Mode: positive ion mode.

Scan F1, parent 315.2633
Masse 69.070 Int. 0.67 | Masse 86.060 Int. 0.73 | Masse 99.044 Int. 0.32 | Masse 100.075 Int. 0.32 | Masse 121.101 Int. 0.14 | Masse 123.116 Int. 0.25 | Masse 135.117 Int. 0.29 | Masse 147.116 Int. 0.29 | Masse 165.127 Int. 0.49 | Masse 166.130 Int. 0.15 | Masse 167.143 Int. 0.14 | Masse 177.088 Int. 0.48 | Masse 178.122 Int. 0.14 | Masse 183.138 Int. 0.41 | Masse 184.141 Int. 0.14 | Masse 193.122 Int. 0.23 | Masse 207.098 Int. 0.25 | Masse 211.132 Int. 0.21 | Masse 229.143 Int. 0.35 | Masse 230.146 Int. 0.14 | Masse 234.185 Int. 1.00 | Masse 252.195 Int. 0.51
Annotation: By mass alone: 167.143 C11H19O+, 123.116 C9H15+, 100.075 C5H10NO+, 99.044 C5H7O2+, 86.060 C4H8NO+, 69.070 C5H9+. Tentative formulas, best first: C17H35N2O3+ (70% of fragment height). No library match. It comes off at 252 s.

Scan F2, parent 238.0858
Masse 81.033 Int. 0.03 <C5H5O+> | Masse 81.070 Int. 0.03 | Masse 95.085 Int. 0.04 | Masse 105.033 Int. 0.14 <C7H5O+> | Masse 107.085 Int. 0.03 | Masse 120.044 Int. 0.03 <C7H6NO+> | Masse 132.044 Int. 0.47 <C8H6NO+> | Masse 153.091 Int. 0.06 | Masse 161.132 Int. 0.03 | Masse 163.073 Int. 0.03 | Masse 181.085 Int. 0.03 | Masse 182.096 Int. 0.07 <C13H12N+ (loss of C2O2)> | Masse 193.158 Int. 0.03 | Masse 194.096 Int. 0.03 <C14H12N+ (loss of CO2)> | Masse 197.081 Int. 0.06 | Masse 198.112 Int. 0.61 | Masse 208.075 Int. 0.03 <C14H10NO+ (loss of CH2O)> | Masse 210.091 Int. 0.19 <C14H12NO+ (loss of CO)> | Masse 220.075 Int. 0.11 <C15H10NO+ (loss of H2O)> | Masse 221.080 Int. 0.03 | Masse 221.153 Int. 0.03 | Masse 238.086 Int. 1.00 <C15H12NO2+ (precursor)>
Annotation: Ion C15H12NO2+, likely [M+H]+ of C15H11NO2; structure open. Estimated probability 0.79. It comes off at 258 s.

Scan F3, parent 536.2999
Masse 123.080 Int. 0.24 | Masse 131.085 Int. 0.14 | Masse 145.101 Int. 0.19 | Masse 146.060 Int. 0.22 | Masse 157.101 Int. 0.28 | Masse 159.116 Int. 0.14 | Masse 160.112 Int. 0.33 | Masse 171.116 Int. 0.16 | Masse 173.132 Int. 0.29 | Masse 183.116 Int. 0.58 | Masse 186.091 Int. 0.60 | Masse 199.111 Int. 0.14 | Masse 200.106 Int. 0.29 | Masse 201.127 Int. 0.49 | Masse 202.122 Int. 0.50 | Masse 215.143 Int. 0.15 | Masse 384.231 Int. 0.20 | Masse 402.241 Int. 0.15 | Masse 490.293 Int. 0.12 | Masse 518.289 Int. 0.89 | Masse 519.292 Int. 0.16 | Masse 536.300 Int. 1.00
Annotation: Neutral losses: H2O to 518.289, CH2O2 to 490.293. Tentative formulas, best first: C32H42NO6+ (96% of fragment height). Assuming C32H42NO6+: fragment formulas: 518.289 C32H40NO5+, 490.293 C31H40NO4+, 402.241 C27H32NO2+, 384.231 C27H30NO+, 215.143 C15H19O+, 202.122 C13H16NO+, 201.127 C14H17O+, 200.106 C13H14NO+, 199.111 C14H15O+, 186.091 C12H12NO+, 183.116 C14H15+, 173.132 C13H17+, 171.116 C13H15+, 160.112 C11H14N+, 159.116 C12H15+, 157.101 C12H13+, 146.060 C9H8NO+, 145.101 C11H13+, 131.085 C10H11+, 123.080 C8H11O+. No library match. It comes off at 259 s.

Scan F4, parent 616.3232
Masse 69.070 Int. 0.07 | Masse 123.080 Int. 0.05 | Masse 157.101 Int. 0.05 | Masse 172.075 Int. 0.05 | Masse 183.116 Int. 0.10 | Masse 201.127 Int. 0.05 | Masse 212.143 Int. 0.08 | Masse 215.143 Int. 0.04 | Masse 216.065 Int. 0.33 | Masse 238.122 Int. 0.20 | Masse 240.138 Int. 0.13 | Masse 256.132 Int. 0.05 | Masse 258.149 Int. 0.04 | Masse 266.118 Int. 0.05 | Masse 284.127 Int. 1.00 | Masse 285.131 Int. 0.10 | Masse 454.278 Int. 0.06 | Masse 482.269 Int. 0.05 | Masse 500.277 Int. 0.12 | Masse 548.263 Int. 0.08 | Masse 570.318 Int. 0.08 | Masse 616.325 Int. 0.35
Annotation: By mass alone: 123.080 C8H11O+, 69.070 C5H9+. Tentative formulas, best first: C35H47NNaO7+ (100% of fragment height). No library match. It comes off at 260 s.

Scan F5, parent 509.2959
Masse 67.054 Int. 0.04 | Masse 74.060 Int. 0.07 <C3H8NO+> | Masse 86.096 Int. 0.46 <C5H12N+> | Masse 95.049 Int. 0.64 <C6H7O+> | Masse 96.052 Int. 0.02 | Masse 142.122 Int. 0.11 <C8H16NO+> | Masse 152.107 Int. 0.03 | Masse 166.122 Int. 0.66 <C10H16NO+> | Masse 167.126 Int. 0.04 | Masse 169.133 Int. 0.03 | Masse 187.144 Int. 0.35 <C9H19N2O2+> | Masse 194.117 Int. 1.00 <C11H16NO2+> | Masse 195.121 Int. 0.07 | Masse 203.102 Int. 0.05 <C8H15N2O4+> | Masse 215.139 Int. 0.34 <C10H19N2O3+> | Masse 216.142 Int. 0.02 | Masse 307.201 Int. 0.15 <C17H27N2O3+> | Masse 316.186 Int. 0.05 <C14H26N3O5+>
Annotation: Tentative composition C25H41N4O7+. Class: Carboxylic acids and derivatives. Estimated probability 0.76. It comes off at 261 s.

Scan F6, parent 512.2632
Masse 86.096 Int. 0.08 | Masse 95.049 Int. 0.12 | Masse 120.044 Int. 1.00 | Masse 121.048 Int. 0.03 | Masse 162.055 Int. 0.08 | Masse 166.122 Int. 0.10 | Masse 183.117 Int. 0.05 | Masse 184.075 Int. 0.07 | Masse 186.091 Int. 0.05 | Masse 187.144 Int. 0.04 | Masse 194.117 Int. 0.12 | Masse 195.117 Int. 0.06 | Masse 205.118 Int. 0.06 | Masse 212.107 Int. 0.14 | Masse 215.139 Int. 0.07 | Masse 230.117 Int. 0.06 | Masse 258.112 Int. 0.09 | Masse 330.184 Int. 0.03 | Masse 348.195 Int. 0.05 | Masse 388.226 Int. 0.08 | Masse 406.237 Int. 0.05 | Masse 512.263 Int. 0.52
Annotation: By mass alone: 166.122 C10H16NO+, 95.049 C6H7O+, 86.096 C5H12N+. No formula scored well. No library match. It comes off at 264 s.

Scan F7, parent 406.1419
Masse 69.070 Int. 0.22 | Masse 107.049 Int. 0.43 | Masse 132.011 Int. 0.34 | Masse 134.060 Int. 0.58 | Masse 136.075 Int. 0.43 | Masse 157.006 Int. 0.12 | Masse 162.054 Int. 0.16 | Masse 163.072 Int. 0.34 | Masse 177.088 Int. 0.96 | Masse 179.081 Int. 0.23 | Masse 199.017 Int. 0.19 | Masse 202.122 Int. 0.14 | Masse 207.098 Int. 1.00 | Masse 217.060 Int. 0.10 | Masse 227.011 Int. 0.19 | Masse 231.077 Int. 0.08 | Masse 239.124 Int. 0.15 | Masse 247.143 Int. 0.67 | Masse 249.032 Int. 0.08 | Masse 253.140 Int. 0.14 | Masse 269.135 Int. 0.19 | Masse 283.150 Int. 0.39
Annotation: By mass alone: 136.075 C8H10NO+, 107.049 C7H7O+, 69.070 C5H9+. No formula scored well. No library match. It comes off at 270 s.

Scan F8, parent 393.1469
Masse 101.059 Int. 0.23 <C5H9O2+> | Masse 107.049 Int. 0.42 <C7H7O+> | Masse 149.023 Int. 0.08 <C8H5O3+> | Masse 153.036 Int. 0.43 <C8H9OS+> | Masse 163.072 Int. 0.22 | Masse 173.096 Int. 0.44 <C12H13O+> | Masse 177.088 Int. 0.26 | Masse 207.098 Int. 0.30 | Masse 214.122 Int. 0.09 <C14H16NO+> | Masse 216.089 Int. 0.12 <C12H12N2O2+•> | Masse 217.096 Int. 0.64 <C12H13N2O2+> | Masse 218.100 Int. 0.09 | Masse 245.091 Int. 0.15 <C13H13N2O3+> | Masse 269.135 Int. 0.10 <C18H21S+> | Masse 299.138 Int. 0.63 <C17H19N2O3+ (loss of C2H6O2S)> | Masse 300.143 Int. 0.11 | Masse 317.148 Int. 0.16 <C17H21N2O4+ (loss of C2H4OS)> | Masse 327.133 Int. 1.00 <C18H19N2O4+ (loss of CH6OS)> | Masse 328.137 Int. 0.14 | Masse 344.131 Int. 0.11 | Masse 345.143 Int. 0.47 <C18H21N2O5+ (loss of CH4S)> | Masse 375.136 Int. 0.10 <C19H23N2O4S+ (loss of H2O)>
Annotation: Ion C19H25N2O5S+, likely [M+H]+ of C19H24N2O5S; structure open. Estimated probability 0.72. It comes off at 272 s.
Ranked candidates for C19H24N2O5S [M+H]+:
  CSCCC1(C(=O)O)NC(c2ccccc2O)C2C(=O)N(C(C)C)C(=O)C21 (0.38)
  other (0.62)

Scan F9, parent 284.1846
Masse 69.070 Int. 0.04 <C5H9+> | Masse 81.070 Int. 0.06 <C6H9+> | Masse 86.060 Int. 1.00 <C4H8NO+> | Masse 95.085 Int. 0.06 <C7H11+> | Masse 97.101 Int. 0.05 <C7H13+> | Masse 99.080 Int. 0.05 <C6H11O+> | Masse 104.070 Int. 0.05 <C4H10NO2+> | Masse 107.085 Int. 0.12 <C8H11+> | Masse 125.059 Int. 0.07 <C7H9O2+> | Masse 125.096 Int. 0.07 <C8H13O+> | Masse 131.049 Int. 0.06 <C9H7O+> | Masse 149.096 Int. 0.04 <C10H13O+> | Masse 153.127 Int. 0.08 <C10H17O+> | Masse 177.088 Int. 0.87 | Masse 178.092 Int. 0.23 | Masse 181.122 Int. 0.66 <C11H17O2+> | Masse 182.125 Int. 0.05 | Masse 203.179 Int. 0.06 | Masse 207.098 Int. 0.14 | Masse 208.102 Int. 0.05 | Masse 265.179 Int. 0.07 | Masse 284.186 Int. 0.08 <C15H26NO4+ (precursor)>
Annotation: Tentative composition C15H26NO4+. Estimated probability 0.78. It comes off at 273 s.

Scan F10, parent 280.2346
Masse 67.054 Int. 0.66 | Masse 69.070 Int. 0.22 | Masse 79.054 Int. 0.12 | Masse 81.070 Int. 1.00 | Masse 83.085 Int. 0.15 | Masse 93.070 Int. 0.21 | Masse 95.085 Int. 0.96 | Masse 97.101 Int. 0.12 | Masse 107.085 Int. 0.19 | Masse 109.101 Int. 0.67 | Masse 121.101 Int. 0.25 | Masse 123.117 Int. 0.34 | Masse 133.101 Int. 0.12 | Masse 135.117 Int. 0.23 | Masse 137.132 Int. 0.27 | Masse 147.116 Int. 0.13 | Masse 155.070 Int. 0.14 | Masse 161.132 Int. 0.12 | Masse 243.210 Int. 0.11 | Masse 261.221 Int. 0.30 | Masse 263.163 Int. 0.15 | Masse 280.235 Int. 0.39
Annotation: Composition C18H31O2+; not identified further. Class: Fatty Acyls. What was isolated is the M+1 isotope of that ion. Estimated probability 0.98. It comes off at 276 s.

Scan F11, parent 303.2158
Masse 58.065 Int. 0.09 | Masse 67.054 Int. 0.10 <C5H7+> | Masse 69.070 Int. 0.99 <C5H9+> | Masse 81.070 Int. 0.13 <C6H9+> | Masse 83.085 Int. 0.19 <C6H11+> | Masse 93.070 Int. 0.10 <C7H9+> | Masse 95.085 Int. 0.09 <C7H11+> | Masse 107.085 Int. 0.08 <C8H11+> | Masse 109.101 Int. 0.08 <C8H13+> | Masse 113.059 Int. 1.00 <C6H9O2+> | Masse 114.055 Int. 0.44 | Masse 119.085 Int. 0.08 <C9H11+> | Masse 125.059 Int. 0.09 <C7H9O2+> | Masse 133.101 Int. 0.10 <C10H13+> | Masse 137.059 Int. 0.11 <C8H9O2+> | Masse 148.075 Int. 0.29 | Masse 189.163 Int. 0.16 <C14H21+> | Masse 207.112 Int. 0.13 | Masse 226.122 Int. 0.19 | Masse 244.133 Int. 0.17 | Masse 249.184 Int. 0.14 <C16H25O2+ (loss of 3 H2O)> | Masse 267.194 Int. 0.12
Annotation: Ion C16H31O5+, likely [M+H]+ of C16H30O5; structure open. Estimated probability 0.85. It comes off at 277 s.

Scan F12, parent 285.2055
Masse 71.085 Int. 0.14 <C5H11+> | Masse 81.070 Int. 0.19 <C6H9+> | Masse 86.060 Int. 0.21 | Masse 93.070 Int. 0.12 <C7H9+> | Masse 95.085 Int. 0.22 <C7H11+> | Masse 99.080 Int. 0.19 <C6H11O+> | Masse 105.033 Int. 1.00 <C7H5O+> | Masse 106.037 Int. 0.29 | Masse 107.085 Int. 0.17 <C8H11+> | Masse 109.101 Int. 0.14 <C8H13+> | Masse 119.085 Int. 0.10 <C9H11+> | Masse 121.101 Int. 0.11 <C9H13+> | Masse 133.101 Int. 0.15 <C10H13+> | Masse 134.096 Int. 0.64 | Masse 135.080 Int. 0.12 <C9H11O+> | Masse 135.100 Int. 0.29 | Masse 137.132 Int. 0.11 <C10H17+> | Masse 147.116 Int. 0.10 <C11H15+> | Masse 189.164 Int. 0.13 <C14H21+ (loss of C2H8O4)> | Masse 203.179 Int. 0.13 <C15H23+ (loss of CH6O4)> | Masse 231.174 Int. 0.25 <C16H23O+ (loss of 3 H2O)> | Masse 249.184 Int. 0.45 <C16H25O2+ (loss of 2 H2O)>
Annotation: Ion C16H29O4+, likely [M+H]+ of C16H28O4; structure open. Estimated probability 0.84. It comes off at 282 s.

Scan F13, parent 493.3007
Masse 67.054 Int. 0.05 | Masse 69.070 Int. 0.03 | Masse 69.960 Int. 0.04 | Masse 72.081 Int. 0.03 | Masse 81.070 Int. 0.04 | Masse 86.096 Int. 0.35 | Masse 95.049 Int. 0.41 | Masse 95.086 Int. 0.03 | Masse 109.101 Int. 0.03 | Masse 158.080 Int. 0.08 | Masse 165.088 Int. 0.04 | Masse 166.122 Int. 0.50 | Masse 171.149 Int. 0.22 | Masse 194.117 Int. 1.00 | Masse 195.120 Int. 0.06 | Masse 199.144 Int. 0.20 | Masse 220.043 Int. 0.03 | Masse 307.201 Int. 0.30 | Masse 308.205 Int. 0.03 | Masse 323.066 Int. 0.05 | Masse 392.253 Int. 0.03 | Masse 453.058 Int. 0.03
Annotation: By mass alone: 171.149 C9H19N2O+, 166.122 C10H16NO+, 95.049 C6H7O+, 86.096 C5H12N+, 67.054 C5H7+. Tentative formulas, best first: C25H41N4O6+ (81% of fragment height). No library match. It comes off at 283 s.

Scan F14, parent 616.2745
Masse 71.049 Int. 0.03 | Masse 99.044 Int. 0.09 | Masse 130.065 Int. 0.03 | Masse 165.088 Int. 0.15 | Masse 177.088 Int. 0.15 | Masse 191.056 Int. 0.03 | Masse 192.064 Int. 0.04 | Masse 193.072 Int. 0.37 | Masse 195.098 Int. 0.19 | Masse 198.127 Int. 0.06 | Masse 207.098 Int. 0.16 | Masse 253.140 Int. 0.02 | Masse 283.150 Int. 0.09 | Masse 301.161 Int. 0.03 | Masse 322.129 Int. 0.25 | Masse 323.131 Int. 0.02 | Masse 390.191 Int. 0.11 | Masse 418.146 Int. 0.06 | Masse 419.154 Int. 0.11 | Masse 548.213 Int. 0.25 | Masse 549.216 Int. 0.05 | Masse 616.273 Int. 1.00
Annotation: Neutral losses: C5H8 to 548.213. By mass alone: 130.065 C9H8N+, 99.044 C5H7O2+, 71.049 C4H7O+. No formula scored well. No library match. It comes off at 283 s.

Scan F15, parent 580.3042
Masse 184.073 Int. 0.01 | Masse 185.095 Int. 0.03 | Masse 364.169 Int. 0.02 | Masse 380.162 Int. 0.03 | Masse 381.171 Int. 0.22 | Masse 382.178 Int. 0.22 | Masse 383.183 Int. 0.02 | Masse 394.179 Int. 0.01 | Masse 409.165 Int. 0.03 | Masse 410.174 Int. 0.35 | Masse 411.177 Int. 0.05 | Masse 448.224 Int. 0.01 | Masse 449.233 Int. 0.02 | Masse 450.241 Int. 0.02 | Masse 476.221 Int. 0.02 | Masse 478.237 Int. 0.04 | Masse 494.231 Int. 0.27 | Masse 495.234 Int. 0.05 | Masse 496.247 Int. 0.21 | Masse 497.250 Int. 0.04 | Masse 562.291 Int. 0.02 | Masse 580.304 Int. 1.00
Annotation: Tentative formulas, best first: C37H42NO5+ (81% of fragment height). Assuming C37H42NO5+: peaks explained: 496.247 C32H34NO4+, 494.231 C32H32NO4+, 478.237 C32H32NO3+, 476.221 C32H30NO3+, 450.241 C31H32NO2+, 410.174 C27H24NO3+, 382.178 C26H24NO2+, 380.162 C26H22NO2+, 364.169 C26H22NO+, 185.095 C13H13O+. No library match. It comes off at 285 s.

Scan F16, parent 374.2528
Masse 69.070 Int. 0.06 <C5H9+> | Masse 72.081 Int. 0.39 <C4H10N+> | Masse 81.070 Int. 0.12 <C6H9+> | Masse 93.070 Int. 0.05 <C7H9+> | Masse 95.085 Int. 0.15 <C7H11+> | Masse 107.085 Int. 0.06 <C8H11+> | Masse 109.101 Int. 0.05 <C8H13+> | Masse 114.091 Int. 1.00 <C6H12NO+> | Masse 118.086 Int. 0.37 <C5H12NO2+> | Masse 121.101 Int. 0.07 <C9H13+> | Masse 135.117 Int. 0.04 <C10H15+> | Masse 137.132 Int. 0.23 <C10H17+> | Masse 142.086 Int. 0.41 <C7H12NO2+> | Masse 147.116 Int. 0.05 <C11H15+> | Masse 158.081 Int. 0.06 <C7H12NO3+> | Masse 160.096 Int. 0.76 <C7H14NO3+> | Masse 161.132 Int. 0.04 <C12H17+> | Masse 173.096 Int. 0.13 <C12H13O+> | Masse 177.088 Int. 0.08 | Masse 299.138 Int. 0.05 | Masse 327.133 Int. 0.05 | Masse 328.211 Int. 0.10 <C17H30NO5+ (loss of C2H6O)>
Annotation: Ion C19H36NO6+, likely [M+H]+ of C19H35NO6; structure open. A better scan would help confirm this. Estimated probability 0.83. It comes off at 286 s.

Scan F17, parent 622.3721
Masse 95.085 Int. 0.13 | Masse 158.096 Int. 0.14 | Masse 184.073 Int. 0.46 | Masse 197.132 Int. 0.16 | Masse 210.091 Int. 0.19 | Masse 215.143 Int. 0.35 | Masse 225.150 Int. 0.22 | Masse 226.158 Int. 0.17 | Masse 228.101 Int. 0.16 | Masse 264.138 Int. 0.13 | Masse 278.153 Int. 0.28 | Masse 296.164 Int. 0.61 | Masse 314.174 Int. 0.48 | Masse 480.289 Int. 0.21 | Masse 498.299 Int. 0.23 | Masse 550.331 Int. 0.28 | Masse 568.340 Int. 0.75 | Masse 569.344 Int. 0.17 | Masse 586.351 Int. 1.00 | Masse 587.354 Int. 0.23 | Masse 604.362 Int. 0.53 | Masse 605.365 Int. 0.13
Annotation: Neutral losses: H2O to 604.362, 2 H2O to 586.351, 3 H2O to 568.340. By mass alone: 158.096 C11H12N+, 95.085 C7H11+. No formula scored well. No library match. It comes off at 289 s.

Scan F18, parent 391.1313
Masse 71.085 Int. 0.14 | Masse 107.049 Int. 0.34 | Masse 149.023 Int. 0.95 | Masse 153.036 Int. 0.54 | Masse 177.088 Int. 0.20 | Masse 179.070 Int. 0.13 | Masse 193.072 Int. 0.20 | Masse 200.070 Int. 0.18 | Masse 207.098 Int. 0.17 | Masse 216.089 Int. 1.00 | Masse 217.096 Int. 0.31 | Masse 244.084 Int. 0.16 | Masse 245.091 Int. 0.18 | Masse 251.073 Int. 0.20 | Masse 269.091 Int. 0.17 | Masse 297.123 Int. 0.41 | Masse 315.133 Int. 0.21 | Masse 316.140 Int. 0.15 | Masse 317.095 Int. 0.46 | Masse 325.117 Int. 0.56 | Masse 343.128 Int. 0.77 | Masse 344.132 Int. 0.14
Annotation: Likely metal adduct ion. Estimated probability 0.55. It comes off at 289 s.

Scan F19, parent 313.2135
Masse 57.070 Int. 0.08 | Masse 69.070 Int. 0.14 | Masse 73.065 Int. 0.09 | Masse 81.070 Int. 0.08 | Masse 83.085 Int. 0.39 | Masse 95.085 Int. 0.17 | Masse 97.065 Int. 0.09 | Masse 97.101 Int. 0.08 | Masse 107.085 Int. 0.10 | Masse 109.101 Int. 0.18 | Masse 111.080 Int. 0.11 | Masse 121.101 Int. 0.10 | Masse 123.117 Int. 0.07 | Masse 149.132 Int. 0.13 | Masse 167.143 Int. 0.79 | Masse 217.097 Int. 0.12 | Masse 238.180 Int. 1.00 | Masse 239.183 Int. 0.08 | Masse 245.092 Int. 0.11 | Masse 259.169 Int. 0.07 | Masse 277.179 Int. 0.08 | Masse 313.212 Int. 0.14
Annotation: By mass alone: 167.143 C11H19O+, 149.132 C11H17+, 123.117 C9H15+, 121.101 C9H13+, 111.080 C7H11O+, 109.101 C8H13+, 107.085 C8H11+, 97.101 C7H13+, 97.065 C6H9O+, 95.085 C7H11+, 83.085 C6H11+, 81.070 C6H9+, 73.065 C4H9O+, 69.070 C5H9+, 57.070 C4H9+. No formula scored well. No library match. It comes off at 292 s.

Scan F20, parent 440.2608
Masse 67.054 Int. 0.01 <C5H7+> | Masse 69.070 Int. 0.01 <C5H9+> | Masse 81.070 Int. 0.02 <C6H9+> | Masse 93.070 Int. 0.01 <C7H9+> | Masse 95.085 Int. 0.02 <C7H11+> | Masse 107.085 Int. 0.01 <C8H11+> | Masse 109.101 Int. 0.02 <C8H13+> | Masse 119.086 Int. 0.01 <C9H11+> | Masse 121.101 Int. 0.02 <C9H13+> | Masse 123.116 Int. 0.01 <C9H15+> | Masse 133.101 Int. 0.01 <C10H13+> | Masse 135.116 Int. 0.02 <C10H15+> | Masse 147.117 Int. 0.01 <C11H15+> | Masse 149.132 Int. 0.01 <C11H17+> | Masse 221.132 Int. 0.01 <C17H17+> | Masse 263.143 Int. 0.02 | Masse 278.208 Int. 0.16 <C15H29NNaO2+> | Masse 279.212 Int. 0.01 | Masse 336.145 Int. 0.02 | Masse 399.213 Int. 0.02 | Masse 405.238 Int. 0.01 | Masse 440.261 Int. 1.00 <C21H39NNaO7+ (precursor)>
Annotation: Tentative composition C21H39NNaO7+. A better scan would help confirm this. Estimated probability 0.82. It comes off at 294 s.

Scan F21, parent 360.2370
Masse 72.081 Int. 0.03 | Masse 140.070 Int. 0.10 <C7H10NO2+> | Masse 158.081 Int. 1.00 <C7H12NO3+> | Masse 159.084 Int. 0.04 | Masse 177.088 Int. 0.03 | Masse 186.076 Int. 0.15 <C8H12NO4+> | Masse 204.086 Int. 0.23 <C8H14NO5+>
Annotation: Ion C18H34NO6+, likely [M+H]+ of C18H33NO6; structure open. Class: Carboxylic acids and derivatives. Estimated probability 0.77. It comes off at 295 s.

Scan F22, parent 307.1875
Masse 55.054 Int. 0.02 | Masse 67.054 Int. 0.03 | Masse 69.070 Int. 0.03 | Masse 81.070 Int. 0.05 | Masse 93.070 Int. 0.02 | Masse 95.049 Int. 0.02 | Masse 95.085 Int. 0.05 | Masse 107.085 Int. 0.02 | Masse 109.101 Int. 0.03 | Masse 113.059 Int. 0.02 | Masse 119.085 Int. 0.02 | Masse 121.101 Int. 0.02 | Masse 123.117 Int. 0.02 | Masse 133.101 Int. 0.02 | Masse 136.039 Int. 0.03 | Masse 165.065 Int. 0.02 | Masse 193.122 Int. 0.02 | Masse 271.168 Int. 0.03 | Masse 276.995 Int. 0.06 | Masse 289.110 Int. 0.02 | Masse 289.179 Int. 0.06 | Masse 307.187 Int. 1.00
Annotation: By mass alone: 123.117 C9H15+, 121.101 C9H13+, 113.059 C6H9O2+, 109.101 C8H13+, 107.085 C8H11+, 95.085 C7H11+, 95.049 C6H7O+, 93.070 C7H9+, 81.070 C6H9+, 69.070 C5H9+, 67.054 C5H7+, 55.054 C4H7+. No formula scored well. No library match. It comes off at 298 s.

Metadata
Source given for the study: Alternaria
Instrument: Q Exactive
Extract: ethyl acetate
Material: fungal culture extract
Time: 3 weeks
Method: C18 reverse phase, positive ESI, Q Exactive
Data set: Chemical and Genetic Fungal Diversity
